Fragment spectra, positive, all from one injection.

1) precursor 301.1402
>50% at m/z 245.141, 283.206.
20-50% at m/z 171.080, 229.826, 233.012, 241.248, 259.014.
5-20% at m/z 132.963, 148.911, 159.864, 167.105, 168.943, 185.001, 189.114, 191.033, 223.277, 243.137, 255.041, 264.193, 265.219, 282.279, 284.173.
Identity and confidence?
Ion formula probably C16H22NaO4+. This scan alone may not settle the call. Observed at 25.2 min.

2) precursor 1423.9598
>50% at m/z 274.969 [C3H10NaO9P2+], 575.503.
5-20% at m/z 237.221 [C16H29O+], 256.959 [C3H8NaO8P2+], 265.253 [C18H33O+], 547.473, 603.535, 849.465.
What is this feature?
Tentatively the lipid CL 68:4 (C77H142O17P2, [M+Na]+). Observed at 24.8 min.

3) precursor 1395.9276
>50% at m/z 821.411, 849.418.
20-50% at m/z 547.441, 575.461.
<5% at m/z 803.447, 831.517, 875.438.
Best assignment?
Ion formula probably C75H138NaO17P2+. This scan alone may not settle the call. Much of the strong signal is not assigned to this ion. Observed at 24.4 min.

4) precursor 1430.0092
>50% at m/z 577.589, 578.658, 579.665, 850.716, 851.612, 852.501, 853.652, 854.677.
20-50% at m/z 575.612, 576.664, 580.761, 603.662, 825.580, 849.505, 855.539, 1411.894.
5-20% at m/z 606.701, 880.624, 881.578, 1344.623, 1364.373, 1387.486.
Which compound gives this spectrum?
Ion formula probably C79H147O17P2+. Another ion of the same compound would help confirm this. Much of the strong signal is not assigned to this ion. Observed at 25.3 min.

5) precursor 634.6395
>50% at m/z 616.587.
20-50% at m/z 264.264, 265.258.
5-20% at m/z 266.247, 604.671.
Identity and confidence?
Ion formula probably C42H82NO2+. What was isolated is the M+2 isotope of that ion. Observed at 25.2 min.

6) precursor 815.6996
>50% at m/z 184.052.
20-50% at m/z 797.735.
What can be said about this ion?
Tentatively the lipid SM 42:1;O2 (C47H95N2O6P, [M+H]+). Observed at 24.5 min.

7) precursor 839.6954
>50% at m/z 656.631, 780.624 [C44H88NNaO6P+ (loss of C3H9N)].
20-50% at m/z 146.982 [C2H5NaO4P+].
5-20% at m/z 634.649 [C42H84NO2+], 839.699 [precursor].
What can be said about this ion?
C47H97N2NaO6P+; most likely C47H97N2O6P as [M+Na]+. No structure assigned. Class: Sphingolipids. Observed at 24.5 min.

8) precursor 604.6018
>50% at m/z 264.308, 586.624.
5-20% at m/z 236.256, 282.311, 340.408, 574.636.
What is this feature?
Ion formula C40H78NO2+; adduct and structure open. This scan alone may not settle the call. Much of the strong signal is not assigned to this ion. Observed at 24.4 min.

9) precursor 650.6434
>50% at m/z 632.634 [C42H82NO2+ (loss of H2O)].
20-50% at m/z 284.295 [C18H38NO+].
5-20% at m/z 266.284 [C18H36N+], 282.279 [C18H36NO+], 302.306 [C18H40NO2+], 614.624 [C42H80NO+ (loss of 2 H2O)], 650.641 [precursor].
<5% at m/z 264.269 [C18H34N+].
Identity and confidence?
Tentatively the lipid Cer 42:1;O2 (C42H83NO3, [M+H]+). Observed at 24.7 min.

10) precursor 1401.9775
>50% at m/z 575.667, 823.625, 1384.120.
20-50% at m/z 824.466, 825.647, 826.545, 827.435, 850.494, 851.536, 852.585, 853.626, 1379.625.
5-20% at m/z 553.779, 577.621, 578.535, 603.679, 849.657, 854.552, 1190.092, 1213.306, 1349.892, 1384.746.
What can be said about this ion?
Ion formula probably C77H143O17P2+. Another ion of the same compound would help confirm this. Much of the strong signal is not assigned to this ion. Observed at 24.8 min.

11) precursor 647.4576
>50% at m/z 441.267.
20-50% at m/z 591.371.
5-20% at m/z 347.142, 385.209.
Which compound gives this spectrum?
Ion formula C42H64O3P+; adduct and structure open. This scan alone may not settle the call. Observed at 24.5 min.

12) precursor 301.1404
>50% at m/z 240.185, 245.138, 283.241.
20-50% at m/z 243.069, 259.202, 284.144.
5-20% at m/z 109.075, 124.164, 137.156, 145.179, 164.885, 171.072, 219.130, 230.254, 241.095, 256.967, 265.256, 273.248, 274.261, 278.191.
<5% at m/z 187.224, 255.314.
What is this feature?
Ion formula C16H22NaO4+; adduct and structure open. Another ion of the same compound would help confirm this. Observed at 24.7 min.

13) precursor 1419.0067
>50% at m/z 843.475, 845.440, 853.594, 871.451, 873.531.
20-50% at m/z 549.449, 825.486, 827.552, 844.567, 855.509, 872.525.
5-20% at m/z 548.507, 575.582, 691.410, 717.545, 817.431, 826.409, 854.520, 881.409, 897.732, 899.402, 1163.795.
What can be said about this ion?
Ion formula probably C77H146NO17P2+. This scan alone may not settle the call. Much of the strong signal is not assigned to this ion. Observed at 24.8 min.

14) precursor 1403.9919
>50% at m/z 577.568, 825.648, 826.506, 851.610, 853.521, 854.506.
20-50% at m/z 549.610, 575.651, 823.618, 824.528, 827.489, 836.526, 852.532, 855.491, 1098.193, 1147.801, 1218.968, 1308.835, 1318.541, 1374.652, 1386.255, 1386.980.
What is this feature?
Ion formula probably C77H145O17P2+. Another ion of the same compound would help confirm this. Much of the strong signal is not assigned to this ion. Observed at 25.2 min.

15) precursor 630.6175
>50% at m/z 262.236, 612.610 [C42H78NO+ (loss of H2O)].
5-20% at m/z 264.258, 280.232, 368.383, 600.595.
Identity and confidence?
Tentatively the lipid Cer 42:2;O2 (C42H81NO3, [M+H-H2O]+). This scan alone may not settle the call. Observed at 24.5 min.

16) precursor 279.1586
>50% at m/z 149.023 [C8H5O3+].
<5% at m/z 262.180.
Identity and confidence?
C16H23O4+; most likely C16H22O4 as [M+H]+. No structure assigned. Class: Benzene and substituted derivatives. Observed at 24.6 min.
Possible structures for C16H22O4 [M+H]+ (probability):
  0.30 Dibutyl phthalate, CCCCOC(=O)c1ccccc1C(=O)OCCCC
  0.11 Diisobutyl phthalate, CC(C)COC(=O)c1ccccc1C(=O)OCC(C)C
  0.07 MEHP, CCCCC(CC)COC(=O)c1ccccc1C(=O)O
  0.05 Octyl hydrogen phthalate, CCCCCCCCOC(=O)c1ccccc1C(=O)O
  0.47 something else

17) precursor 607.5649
>50% at m/z 607.566 [precursor].
20-50% at m/z 95.085 [C7H11+], 97.101 [C7H13+], 109.101 [C8H13+], 123.117 [C9H15+].
5-20% at m/z 111.117 [C8H15+], 137.133 [C10H17+], 249.258 [C18H33+], 267.268 [C18H35O+].
<5% at m/z 96.089, 110.104, 125.133 [C9H17+], 151.148 [C11H19+], 165.164 [C12H21+], 268.272.
Best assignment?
Ion formula C39H75O4+; adduct and structure open. Class: Glycerolipids. Observed at 24.9 min.

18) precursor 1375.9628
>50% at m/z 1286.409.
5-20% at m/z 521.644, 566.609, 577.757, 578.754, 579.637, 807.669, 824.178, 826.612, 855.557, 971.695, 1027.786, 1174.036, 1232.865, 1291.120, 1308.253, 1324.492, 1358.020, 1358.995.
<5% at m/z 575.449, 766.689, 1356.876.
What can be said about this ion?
Ion formula probably C75H141O17P2+. Another ion of the same compound would help confirm this. Observed at 24.9 min.

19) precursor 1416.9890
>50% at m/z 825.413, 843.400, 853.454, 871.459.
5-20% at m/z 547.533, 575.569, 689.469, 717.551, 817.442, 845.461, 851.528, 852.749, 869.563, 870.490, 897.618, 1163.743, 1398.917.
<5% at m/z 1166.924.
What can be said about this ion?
Ion formula probably C77H144NO17P2+. This scan alone may not settle the call. Much of the strong signal is not assigned to this ion. Observed at 24.5 min.

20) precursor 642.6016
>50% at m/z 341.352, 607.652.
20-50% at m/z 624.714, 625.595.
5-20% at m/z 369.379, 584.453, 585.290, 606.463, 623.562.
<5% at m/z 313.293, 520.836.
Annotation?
Ion formula probably C39H80NO5+. This scan alone may not settle the call. Much of the strong signal is not assigned to this ion. Observed at 25.0 min.

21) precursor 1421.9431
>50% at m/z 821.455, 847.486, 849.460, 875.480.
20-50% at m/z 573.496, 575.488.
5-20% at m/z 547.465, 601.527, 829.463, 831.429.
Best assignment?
Ion formula probably C77H140NaO17P2+. Another ion of the same compound would help confirm this. Much of the strong signal is not assigned to this ion. Observed at 24.5 min.

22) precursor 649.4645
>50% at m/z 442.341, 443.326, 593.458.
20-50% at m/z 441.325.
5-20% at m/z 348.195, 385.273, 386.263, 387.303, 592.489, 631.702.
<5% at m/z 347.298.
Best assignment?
Ion formula probably C42H64O3P+. What was isolated is the M+2 isotope of that ion. Observed at 24.6 min.

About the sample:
Species: Homo sapiens
Mass spectrometer: LTQ Orbitrap Velos
Run details: time: 24 h post infection; method: positive ion mode lipidomics, LC-MS/MS; strain: Huh7 cell line; treatment: Zika virus infection; material: cultured cells (lipid extract)
Project: A global lipid map defines a network essential for Zika virus replication
Accession: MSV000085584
